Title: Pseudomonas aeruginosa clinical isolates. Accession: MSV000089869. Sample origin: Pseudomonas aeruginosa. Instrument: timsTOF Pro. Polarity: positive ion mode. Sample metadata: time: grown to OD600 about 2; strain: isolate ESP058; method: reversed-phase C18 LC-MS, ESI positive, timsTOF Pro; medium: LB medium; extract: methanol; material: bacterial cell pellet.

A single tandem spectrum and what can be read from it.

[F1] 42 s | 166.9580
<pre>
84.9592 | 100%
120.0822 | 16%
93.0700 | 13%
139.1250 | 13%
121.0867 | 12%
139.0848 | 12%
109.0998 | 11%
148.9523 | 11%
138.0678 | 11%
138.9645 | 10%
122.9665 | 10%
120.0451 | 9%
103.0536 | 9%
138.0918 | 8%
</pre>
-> No annotation.
